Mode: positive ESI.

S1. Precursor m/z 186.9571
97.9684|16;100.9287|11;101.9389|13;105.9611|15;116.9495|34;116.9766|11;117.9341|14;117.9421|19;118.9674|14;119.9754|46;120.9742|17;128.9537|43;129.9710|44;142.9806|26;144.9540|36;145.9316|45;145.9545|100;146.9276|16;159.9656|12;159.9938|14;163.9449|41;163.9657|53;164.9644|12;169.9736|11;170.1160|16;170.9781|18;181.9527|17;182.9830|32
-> Reads as inorganic or metal-containing ion. A better scan would help confirm this. (p = 0.76). tR 0.8 min.

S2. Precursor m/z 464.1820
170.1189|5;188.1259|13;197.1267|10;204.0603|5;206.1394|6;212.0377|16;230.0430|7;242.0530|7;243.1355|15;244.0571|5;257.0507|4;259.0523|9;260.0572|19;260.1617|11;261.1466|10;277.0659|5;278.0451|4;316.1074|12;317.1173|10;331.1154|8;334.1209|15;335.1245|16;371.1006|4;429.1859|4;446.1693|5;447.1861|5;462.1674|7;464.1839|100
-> Formula candidates: C25H26N3O6+ (96% of fragment height). Precursor loses H2O to 446.1693. tR 0.8 min.

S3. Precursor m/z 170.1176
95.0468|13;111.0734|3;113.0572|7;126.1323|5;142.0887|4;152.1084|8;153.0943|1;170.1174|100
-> Best ion formula, uncertain: C9H16NO2+. tR 0.8 min.

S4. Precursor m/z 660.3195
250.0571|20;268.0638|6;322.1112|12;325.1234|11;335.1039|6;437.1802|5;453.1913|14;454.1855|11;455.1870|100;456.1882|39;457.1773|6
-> Formula candidates: C31H50NO14+ (97% of fragment height). tR 1.0 min.

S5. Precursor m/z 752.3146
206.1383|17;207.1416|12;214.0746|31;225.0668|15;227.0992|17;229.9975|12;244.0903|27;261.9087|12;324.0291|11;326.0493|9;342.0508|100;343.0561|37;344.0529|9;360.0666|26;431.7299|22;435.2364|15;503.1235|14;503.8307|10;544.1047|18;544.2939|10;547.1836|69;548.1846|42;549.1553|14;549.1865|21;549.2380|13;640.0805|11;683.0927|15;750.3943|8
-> Precursor loses C8H13NO5 to 549.2380. tR 1.0 min.

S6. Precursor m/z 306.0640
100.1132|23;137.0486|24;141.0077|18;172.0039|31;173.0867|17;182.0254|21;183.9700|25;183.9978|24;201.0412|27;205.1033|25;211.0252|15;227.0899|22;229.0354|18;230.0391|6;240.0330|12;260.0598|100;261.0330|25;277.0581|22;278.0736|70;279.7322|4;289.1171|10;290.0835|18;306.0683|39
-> Precursor loses CH2O2 to 260.0598. Small ions: 100.1132 C6H14N+. tR 1.1 min.

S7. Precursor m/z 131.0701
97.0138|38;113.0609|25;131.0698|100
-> Composition C6H11O3+; not identified further. A better scan would help confirm this. tR 1.1 min.

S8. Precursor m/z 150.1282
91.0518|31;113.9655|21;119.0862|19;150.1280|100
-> Composition C10H16N+; not identified further. tR 1.2 min.

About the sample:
Organism: Homo sapiens
Mass spectrometer: maXis
Preparation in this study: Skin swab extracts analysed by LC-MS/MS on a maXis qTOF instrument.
Material: skin swab extract
Title: skin swabs
